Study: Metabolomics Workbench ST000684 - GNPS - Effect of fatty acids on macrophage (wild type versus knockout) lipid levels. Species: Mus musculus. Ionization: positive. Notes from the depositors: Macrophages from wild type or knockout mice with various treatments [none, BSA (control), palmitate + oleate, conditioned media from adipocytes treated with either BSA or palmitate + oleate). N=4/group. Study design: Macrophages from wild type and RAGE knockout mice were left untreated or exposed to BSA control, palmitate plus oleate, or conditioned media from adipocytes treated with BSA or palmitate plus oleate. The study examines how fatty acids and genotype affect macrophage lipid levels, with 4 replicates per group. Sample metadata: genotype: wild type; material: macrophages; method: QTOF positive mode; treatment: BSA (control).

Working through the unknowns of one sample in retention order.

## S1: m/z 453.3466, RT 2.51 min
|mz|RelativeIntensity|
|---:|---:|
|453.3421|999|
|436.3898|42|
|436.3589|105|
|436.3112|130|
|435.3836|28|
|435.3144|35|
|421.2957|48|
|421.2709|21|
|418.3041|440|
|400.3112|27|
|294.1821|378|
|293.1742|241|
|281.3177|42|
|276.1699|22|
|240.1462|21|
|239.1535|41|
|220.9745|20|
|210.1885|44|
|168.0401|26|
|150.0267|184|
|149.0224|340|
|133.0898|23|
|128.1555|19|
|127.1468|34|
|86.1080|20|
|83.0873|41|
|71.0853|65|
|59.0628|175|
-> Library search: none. No formula scored well. By mass alone: 127.1468 C9H19+, 71.0853 C5H11+.

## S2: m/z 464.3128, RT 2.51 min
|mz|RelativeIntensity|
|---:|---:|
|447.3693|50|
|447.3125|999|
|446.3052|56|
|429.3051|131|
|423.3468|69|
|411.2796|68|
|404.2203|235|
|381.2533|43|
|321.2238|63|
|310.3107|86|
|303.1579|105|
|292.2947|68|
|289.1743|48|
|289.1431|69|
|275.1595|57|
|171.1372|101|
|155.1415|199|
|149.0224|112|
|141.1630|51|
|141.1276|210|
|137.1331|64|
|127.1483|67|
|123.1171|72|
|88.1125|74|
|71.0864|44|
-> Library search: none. No formula scored well. By mass alone: 141.1630 C10H21+, 137.1331 C10H17+, 127.1483 C9H19+, 123.1171 C9H15+, 88.1125 C5H14N+.

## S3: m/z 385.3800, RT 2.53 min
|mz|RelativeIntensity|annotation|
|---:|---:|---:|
|385.3794|497|precursor|
|324.3254|999|C21H42NO+|
-> Best ion formula, uncertain: C23H49N2O2+.

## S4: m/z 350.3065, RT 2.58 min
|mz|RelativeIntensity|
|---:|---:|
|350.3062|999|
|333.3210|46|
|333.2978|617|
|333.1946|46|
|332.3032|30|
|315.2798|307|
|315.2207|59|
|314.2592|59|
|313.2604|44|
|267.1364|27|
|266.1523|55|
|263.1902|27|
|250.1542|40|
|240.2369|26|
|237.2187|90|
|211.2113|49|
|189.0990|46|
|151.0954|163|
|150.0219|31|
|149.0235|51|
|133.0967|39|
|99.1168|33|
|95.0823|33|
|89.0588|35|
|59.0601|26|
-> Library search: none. No formula scored well. By mass alone: 133.0967 C5H13N2O2+, 99.1168 C7H15+, 89.0588 C4H9O2+.

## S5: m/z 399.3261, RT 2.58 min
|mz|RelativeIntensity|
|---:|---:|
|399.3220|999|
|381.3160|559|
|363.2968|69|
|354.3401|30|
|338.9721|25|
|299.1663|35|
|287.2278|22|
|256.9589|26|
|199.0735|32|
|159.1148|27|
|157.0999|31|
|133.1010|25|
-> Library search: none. Candidate ion formulas, none certain: C27H43O2+, score 0.93. If C27H43O2+: peaks explained: 381.3160 C27H41O+, 157.0999 C12H13+, 133.1010 C10H13+. Neutral losses: H2O to 381.3160.

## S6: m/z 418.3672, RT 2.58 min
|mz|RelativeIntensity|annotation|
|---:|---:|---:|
|418.3672|378|precursor|
|401.3388|139|C27H45O2+|
|400.3555|62|C27H46NO+|
|383.3304|999|C27H43O+|
|382.3166|44||
|365.3183|187|C27H41+|
|355.3349|86|C26H43+|
|294.1785|48||
|255.2077|72||
|161.1343|66||
|147.1137|41||
|133.0994|46||
-> Ion C27H48NO2+, likely [M+NH4]+ of C27H44O2; structure open.
Possible structures for C27H44O2 [M+NH4]+ (probability): 0.07 3beta-hydroxy-5-cholesten-26-al, CC(C=O)CCCC(C)C1CCC2C3CC=C4CC(O)CCC4(C)C3CCC12C; 0.04 24-oxocholesterol (LMST01010133), CC(C)C(=O)CCC(C)C1CCC2C3CC=C4CC(O)CCC4(C)C3CCC12C; 0.04 CC(C)CC=CC(C)C1CCC2C3CC(O)C4=CC(O)CCC4(C)C3CCC12C; 0.04 22-ketocholesterol, CC(C)CCC(=O)C(C)C1CCC2C3CC=C4CC(O)CCC4(C)C3CCC12C; 0.81 none of these

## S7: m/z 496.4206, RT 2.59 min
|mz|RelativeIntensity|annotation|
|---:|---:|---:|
|496.4211|999|precursor|
|479.3950|653|C26H55O7+|
|455.3199|28||
|455.3054|29||
|435.3654|27|C24H51O6+|
|329.3015|33||
|285.2751|41||
|283.1738|123|C12H27O7+|
|184.0726|50||
|177.1092|48||
|133.0863|55||
|89.0599|43||
-> [M+NH4]+ of C26H54O7; a weak lead is 3,6,9,12,15,18-Hexaoxadotriacontan-1-ol, CCCCCCCCCCCCCCOCCOCCOCCOCCOCCOCCO or something close to it. A better scan would help confirm this.
Possible structures for C26H54O7 [M+NH4]+ (probability): 0.62 3,6,9,12,15,18-Hexaoxadotriacontan-1-ol, CCCCCCCCCCCCCCOCCOCCOCCOCCOCCOCCO; 0.38 none of these

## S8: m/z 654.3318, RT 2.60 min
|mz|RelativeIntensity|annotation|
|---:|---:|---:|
|654.3340|262|precursor|
|637.3026|999|C33H51O8P2+|
|581.2382|387|C29H43O8P2+|
|525.1818|82|C25H35O8P2+|
-> [M+NH4]+ of C33H50O8P2; best candidate, uncertain: CC(C)(C)c1ccc(OP2(=O)OCC3(CO2)COP(=O)(Oc2ccc(C(C)(C)C)cc2C(C)(C)C)OC3)c(C(C)(C)C)c1. A better scan would help confirm this.
Possible structures for C33H50O8P2 [M+NH4]+ (probability): 0.58 CC(C)(C)c1ccc(OP2(=O)OCC3(CO2)COP(=O)(Oc2ccc(C(C)(C)C)cc2C(C)(C)C)OC3)c(C(C)(C)C)c1; 0.42 none of these

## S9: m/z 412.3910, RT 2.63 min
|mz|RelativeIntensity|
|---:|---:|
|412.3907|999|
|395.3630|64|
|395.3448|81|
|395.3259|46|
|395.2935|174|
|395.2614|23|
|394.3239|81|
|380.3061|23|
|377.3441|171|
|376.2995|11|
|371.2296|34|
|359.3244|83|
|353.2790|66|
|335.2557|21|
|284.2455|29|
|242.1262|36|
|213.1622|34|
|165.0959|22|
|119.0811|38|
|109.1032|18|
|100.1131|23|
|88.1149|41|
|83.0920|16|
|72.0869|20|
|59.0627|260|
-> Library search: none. No formula scored well. Neutral losses: NH3 to 395.3630. By mass alone: 119.0811 C4H11N2O2+, 100.1131 C6H14N+.

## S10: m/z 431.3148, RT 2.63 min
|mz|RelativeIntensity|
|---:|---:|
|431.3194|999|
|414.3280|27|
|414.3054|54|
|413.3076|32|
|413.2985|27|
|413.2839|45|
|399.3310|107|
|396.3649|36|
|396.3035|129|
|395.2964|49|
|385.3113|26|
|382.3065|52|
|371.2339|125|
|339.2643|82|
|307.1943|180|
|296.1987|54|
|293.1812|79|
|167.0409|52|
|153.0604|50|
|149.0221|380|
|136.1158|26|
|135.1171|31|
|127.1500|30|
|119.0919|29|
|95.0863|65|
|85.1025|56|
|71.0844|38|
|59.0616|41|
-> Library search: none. No formula scored well. By mass alone: 135.1171 C10H15+, 95.0863 C7H11+, 71.0844 C5H11+.

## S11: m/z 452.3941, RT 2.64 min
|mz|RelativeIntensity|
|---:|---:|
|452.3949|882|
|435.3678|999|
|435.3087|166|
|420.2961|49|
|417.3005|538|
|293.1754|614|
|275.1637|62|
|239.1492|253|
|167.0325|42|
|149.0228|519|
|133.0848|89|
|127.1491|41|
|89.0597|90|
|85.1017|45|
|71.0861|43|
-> Ion formula C24H54NO6+; adduct and structure open. A better scan would help confirm this.

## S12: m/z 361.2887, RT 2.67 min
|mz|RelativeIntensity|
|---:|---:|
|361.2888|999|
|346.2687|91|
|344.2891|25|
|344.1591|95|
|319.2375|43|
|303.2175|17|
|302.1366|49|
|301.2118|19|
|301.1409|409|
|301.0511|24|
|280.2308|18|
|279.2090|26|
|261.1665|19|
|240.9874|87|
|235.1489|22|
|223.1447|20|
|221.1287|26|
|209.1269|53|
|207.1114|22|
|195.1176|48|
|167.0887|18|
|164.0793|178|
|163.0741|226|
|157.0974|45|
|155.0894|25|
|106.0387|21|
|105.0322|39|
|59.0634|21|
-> Best ion formula, uncertain: C27H37+. Possibly formed in the source.

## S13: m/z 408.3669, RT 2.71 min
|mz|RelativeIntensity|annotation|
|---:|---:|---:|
|408.3687|448|precursor|
|391.3428|999|C22H47O5+|
|391.2832|190||
|251.0461|72||
|250.1786|96||
|221.1755|84|C11H25O4+|
|195.1218|294|C8H19O5+|
|167.0343|42||
|149.0230|263||
|133.0851|71||
|89.0599|69||
-> [M+NH4]+ of C22H46O5; a weak lead is 2-[2-[2-(2-tetradecoxyethoxy)ethoxy]ethoxy]ethanol, CCCCCCCCCCCCCCOCCOCCOCCOCCO or something close to it.
Possible structures for C22H46O5 [M+NH4]+ (probability): 0.61 2-[2-[2-(2-tetradecoxyethoxy)ethoxy]ethoxy]ethanol, CCCCCCCCCCCCCCOCCOCCOCCOCCO; 0.39 none of these

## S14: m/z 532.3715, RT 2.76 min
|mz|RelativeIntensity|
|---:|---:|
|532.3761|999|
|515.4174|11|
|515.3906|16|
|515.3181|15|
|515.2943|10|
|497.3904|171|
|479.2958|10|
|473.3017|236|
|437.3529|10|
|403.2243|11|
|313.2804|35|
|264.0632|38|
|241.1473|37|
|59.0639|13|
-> Best ion formula, uncertain: C26H56NNaO6P+. A better scan would help confirm this.

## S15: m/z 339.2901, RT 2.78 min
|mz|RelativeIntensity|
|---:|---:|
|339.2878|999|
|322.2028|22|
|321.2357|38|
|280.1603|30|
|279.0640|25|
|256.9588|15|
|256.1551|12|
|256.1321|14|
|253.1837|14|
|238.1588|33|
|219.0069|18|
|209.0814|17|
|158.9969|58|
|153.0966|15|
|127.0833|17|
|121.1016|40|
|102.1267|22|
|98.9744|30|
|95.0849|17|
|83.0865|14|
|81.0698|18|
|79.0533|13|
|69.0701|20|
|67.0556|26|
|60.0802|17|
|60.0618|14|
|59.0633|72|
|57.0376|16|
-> Ion formula C21H39O3+; adduct and structure open. A better scan would help confirm this.

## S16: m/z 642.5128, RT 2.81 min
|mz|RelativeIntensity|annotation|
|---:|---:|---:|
|642.5109|999|precursor|
|625.4842|134|C33H69O10+|
|625.4337|6||
|624.3893|6||
|584.4294|11||
|415.2574|15||
|343.3221|8|C21H43O3+|
|299.2904|9||
|265.1659|7|C12H25O6+|
|221.1384|10|C10H21O5+|
|211.2402|6||
|177.1088|11||
|133.0862|22|C6H13O3+|
|89.0598|9|C4H9O2+|
-> [M+NH4]+ of C33H68O10; a weak lead is CCCCCCCCCCCCCCCOCCOCCOCCOCCOCCOCCOCCOCCOCCO or something close to it.
Possible structures for C33H68O10 [M+NH4]+ (probability): 0.59 CCCCCCCCCCCCCCCOCCOCCOCCOCCOCCOCCOCCOCCOCCO; 0.41 none of these

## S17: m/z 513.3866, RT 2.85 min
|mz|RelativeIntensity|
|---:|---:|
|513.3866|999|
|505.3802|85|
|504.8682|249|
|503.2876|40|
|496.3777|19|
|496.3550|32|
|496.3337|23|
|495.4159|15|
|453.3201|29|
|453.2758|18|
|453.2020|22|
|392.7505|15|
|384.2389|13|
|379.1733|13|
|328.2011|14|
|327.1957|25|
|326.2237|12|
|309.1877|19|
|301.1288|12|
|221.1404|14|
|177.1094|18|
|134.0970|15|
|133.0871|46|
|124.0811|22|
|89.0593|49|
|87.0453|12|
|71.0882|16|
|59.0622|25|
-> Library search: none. No formula scored well. By mass alone: 134.0970 C9H12N+, 89.0593 C4H9O2+.

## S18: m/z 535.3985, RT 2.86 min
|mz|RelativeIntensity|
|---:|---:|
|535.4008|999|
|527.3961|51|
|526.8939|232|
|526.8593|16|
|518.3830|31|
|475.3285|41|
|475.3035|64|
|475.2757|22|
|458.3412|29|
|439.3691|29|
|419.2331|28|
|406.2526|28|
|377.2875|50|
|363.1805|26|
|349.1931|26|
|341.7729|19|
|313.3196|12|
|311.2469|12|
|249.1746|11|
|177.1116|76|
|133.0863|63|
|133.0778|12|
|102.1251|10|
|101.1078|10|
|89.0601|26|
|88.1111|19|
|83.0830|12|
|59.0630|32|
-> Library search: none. No formula scored well. By mass alone: 133.0863 C6H13O3+, 89.0601 C4H9O2+, 88.1111 C5H14N+.

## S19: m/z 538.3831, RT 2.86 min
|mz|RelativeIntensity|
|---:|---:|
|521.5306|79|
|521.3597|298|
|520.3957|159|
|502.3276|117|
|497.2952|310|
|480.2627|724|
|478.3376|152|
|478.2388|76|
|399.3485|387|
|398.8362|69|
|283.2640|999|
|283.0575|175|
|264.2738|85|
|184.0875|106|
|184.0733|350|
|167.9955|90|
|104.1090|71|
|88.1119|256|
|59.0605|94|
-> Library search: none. No formula scored well. By mass alone: 88.1119 C5H14N+, 59.0605 C2H7N2+.
